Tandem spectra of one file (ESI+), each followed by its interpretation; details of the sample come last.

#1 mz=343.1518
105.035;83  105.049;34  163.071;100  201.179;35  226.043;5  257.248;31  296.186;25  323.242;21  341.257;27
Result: Tentatively Di(propylene glycol) dibenzoate, CC(COCC(C)OC(=O)c1ccccc1)OC(=O)c1ccccc1 (C20H22O5, [M+H]+). Much of the strong signal is not assigned to this ion. tR 0.8 min.

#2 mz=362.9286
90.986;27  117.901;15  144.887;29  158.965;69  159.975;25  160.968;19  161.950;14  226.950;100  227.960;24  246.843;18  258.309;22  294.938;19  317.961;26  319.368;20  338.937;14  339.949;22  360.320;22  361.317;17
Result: Reads as inorganic or metal-containing ion. tR 9.9 min.

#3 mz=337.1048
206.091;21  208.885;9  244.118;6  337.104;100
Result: Best ion formula, uncertain: C18H18NaO5+. tR 0.8 min.

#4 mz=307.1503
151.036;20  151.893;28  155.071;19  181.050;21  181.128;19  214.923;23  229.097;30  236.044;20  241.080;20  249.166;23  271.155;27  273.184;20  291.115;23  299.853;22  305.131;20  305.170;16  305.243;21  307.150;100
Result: Best ion formula, uncertain: C15H24NaO5+. This spectrum alone may not be enough to confirm it. Much of the strong signal is not assigned to this ion. tR 3.4 min.

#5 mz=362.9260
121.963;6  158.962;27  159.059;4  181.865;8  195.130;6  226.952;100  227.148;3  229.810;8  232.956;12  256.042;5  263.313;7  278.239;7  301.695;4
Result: Reads as inorganic or metal-containing ion. tR 9.9 min.

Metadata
Species: Homo sapiens
Mass spectrometer: maXis
Method: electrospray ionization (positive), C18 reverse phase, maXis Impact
Clinical group: healthy
Extract: ethanol-water (1:1)
Material: skin swab
Title: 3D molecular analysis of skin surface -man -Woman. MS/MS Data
